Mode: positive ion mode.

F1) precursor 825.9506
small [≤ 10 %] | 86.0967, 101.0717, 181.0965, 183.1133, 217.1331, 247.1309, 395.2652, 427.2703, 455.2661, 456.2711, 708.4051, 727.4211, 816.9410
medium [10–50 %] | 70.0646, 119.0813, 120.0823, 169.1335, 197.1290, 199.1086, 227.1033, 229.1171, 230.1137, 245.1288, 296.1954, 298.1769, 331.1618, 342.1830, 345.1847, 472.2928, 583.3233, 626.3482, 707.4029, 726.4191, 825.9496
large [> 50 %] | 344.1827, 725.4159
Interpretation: By mass alone: 169.1335 C9H17N2O+, 119.0813 C4H11N2O2+, 101.0717 C4H9N2O+, 86.0967 C5H12N+, 70.0646 C4H8N+. Commonly read as 70.0646 (proline immonium), though other structures fit. No formula scored well. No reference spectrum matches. Elutes at 635 s.

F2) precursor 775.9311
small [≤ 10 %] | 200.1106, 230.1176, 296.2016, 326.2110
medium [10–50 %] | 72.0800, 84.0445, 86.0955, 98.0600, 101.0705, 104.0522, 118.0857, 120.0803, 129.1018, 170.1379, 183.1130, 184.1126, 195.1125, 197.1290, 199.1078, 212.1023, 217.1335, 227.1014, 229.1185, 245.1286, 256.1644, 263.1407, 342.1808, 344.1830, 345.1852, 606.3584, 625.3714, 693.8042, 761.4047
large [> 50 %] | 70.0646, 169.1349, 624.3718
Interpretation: By mass alone: 120.0803 C8H10N+, 118.0857 C5H12NO2+, 101.0705 C4H9N2O+, 98.0600 C5H8NO+, 84.0445 C4H6NO+, 70.0646 C4H8N+. Commonly read as 120.0803 (phenylalanine immonium), 70.0646 (proline immonium), though other structures fit. No formula scored well. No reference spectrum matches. Elutes at 636 s.

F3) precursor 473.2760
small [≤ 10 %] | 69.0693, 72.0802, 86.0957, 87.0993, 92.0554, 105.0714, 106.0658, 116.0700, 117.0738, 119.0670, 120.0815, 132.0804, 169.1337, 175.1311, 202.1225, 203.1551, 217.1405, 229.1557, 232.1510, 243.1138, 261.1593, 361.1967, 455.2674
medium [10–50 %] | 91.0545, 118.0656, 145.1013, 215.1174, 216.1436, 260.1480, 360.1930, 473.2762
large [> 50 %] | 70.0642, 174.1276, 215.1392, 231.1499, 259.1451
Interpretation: Ion formula probably C25H37N4O5+. Elutes at 636 s.
Assigned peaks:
  473.2762 precursor
  360.1930 C19H26N3O4+ loss of C6H11NO
  259.1451 C15H19N2O2+
  243.1138 C14H15N2O2+
  231.1499 C14H19N2O+
  215.1392 C10H19N2O3+
  215.1174 C13H15N2O+
  203.1551 C13H19N2+
  174.1276 C12H16N+
  145.1013 C11H13+
  132.0804 C9H10N+
  118.0656 C8H8N+
  116.0700 C5H10NO2+
  106.0658 C7H8N+
  91.0545 C7H7+
  86.0957 C5H12N+
  72.0802 C4H10N+
  70.0642 C4H8N+

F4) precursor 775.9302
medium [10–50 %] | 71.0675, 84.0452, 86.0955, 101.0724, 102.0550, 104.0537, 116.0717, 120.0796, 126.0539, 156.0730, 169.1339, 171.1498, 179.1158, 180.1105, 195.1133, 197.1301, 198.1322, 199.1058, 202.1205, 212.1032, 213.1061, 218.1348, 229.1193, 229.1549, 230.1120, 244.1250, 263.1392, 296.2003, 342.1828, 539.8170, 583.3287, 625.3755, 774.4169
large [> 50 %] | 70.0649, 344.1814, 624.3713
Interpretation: By mass alone: 171.1498 C9H19N2O+, 169.1339 C9H17N2O+, 102.0550 C4H8NO2+, 84.0452 C4H6NO+, 70.0649 C4H8N+. Commonly read as 84.0452 (glutamate or glutamine fragment), 70.0649 (proline immonium), though other structures fit. No formula scored well. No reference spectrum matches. Elutes at 636 s.

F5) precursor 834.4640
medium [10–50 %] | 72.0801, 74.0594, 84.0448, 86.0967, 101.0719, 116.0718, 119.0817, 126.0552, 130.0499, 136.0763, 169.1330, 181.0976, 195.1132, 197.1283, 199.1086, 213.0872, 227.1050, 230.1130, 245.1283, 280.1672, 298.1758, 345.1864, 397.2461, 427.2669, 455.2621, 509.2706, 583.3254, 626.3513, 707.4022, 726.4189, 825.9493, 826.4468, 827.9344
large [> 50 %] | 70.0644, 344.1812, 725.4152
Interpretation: By mass alone: 136.0763 C8H10NO+, 130.0499 C5H8NO3+, 126.0552 C6H8NO2+, 119.0817 C4H11N2O2+, 86.0967 C5H12N+, 84.0448 C4H6NO+, 72.0801 C4H10N+. Commonly read as 86.0967 (leucine or isoleucine immonium), though other structures fit. No formula scored well. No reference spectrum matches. Elutes at 636 s.

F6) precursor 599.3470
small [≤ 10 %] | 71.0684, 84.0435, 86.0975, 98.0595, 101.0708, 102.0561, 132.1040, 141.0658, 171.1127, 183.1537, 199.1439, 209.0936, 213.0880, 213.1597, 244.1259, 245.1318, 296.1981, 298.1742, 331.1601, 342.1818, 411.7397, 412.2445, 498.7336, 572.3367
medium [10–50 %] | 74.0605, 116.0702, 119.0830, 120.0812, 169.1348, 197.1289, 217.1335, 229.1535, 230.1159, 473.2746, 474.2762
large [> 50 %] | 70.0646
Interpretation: By mass alone: 141.0658 C6H9N2O2+, 120.0812 C8H10N+, 116.0702 C5H10NO2+, 74.0605 C3H8NO+, 70.0646 C4H8N+. Commonly read as 120.0812 (phenylalanine immonium), 70.0646 (proline immonium), though other structures fit. No formula scored well. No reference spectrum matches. Elutes at 637 s.

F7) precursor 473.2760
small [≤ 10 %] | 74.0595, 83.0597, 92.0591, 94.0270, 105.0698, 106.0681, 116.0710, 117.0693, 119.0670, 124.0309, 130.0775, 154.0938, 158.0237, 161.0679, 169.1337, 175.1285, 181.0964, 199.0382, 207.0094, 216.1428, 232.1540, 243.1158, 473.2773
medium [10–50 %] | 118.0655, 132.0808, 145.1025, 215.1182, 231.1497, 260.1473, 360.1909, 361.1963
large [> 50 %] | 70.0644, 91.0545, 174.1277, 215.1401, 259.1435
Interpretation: Ion formula probably C25H37N4O5+. Elutes at 635 s.
Assigned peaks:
  473.2773 precursor
  360.1909 C19H26N3O4+ loss of C6H11NO
  259.1435 C15H19N2O2+
  231.1497 C14H19N2O+
  215.1401 C10H19N2O3+
  215.1182 C13H15N2O+
  199.0382 C12H7O3+
  181.0964 C9H13N2O2+
  174.1277 C12H16N+
  161.0679 C4H9N4O3+
  132.0808 C9H10N+
  118.0655 C8H8N+
  117.0693 C9H9+
  116.0710 C5H10NO2+
  105.0698 C8H9+
  91.0545 C7H7+
  74.0595 C3H8NO+
  70.0644 C4H8N+

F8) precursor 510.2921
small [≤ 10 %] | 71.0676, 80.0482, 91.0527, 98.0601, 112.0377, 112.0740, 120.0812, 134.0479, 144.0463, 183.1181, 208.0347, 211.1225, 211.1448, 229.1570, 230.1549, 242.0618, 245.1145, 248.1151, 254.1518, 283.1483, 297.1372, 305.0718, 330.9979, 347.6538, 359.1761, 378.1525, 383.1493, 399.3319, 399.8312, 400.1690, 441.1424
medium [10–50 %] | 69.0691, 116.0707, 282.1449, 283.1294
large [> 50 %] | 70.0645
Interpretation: Ion formula probably C24H40N5O7+. Elutes at 637 s.
Assigned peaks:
  283.1294 C13H19N2O5+
  282.1449 C13H20N3O4+
  116.0707 C5H10NO2+
  70.0645 C4H8N+
  69.0691 C5H9+

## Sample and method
Source: Pseudomonas aeruginosa
Instrument: timsTOF Pro
Method: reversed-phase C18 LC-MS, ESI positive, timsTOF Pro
Extract: methanol
Medium: LB medium
Time: grown to OD600 about 2
Material: bacterial cell pellet
Strain: isolate CH2690
Dataset: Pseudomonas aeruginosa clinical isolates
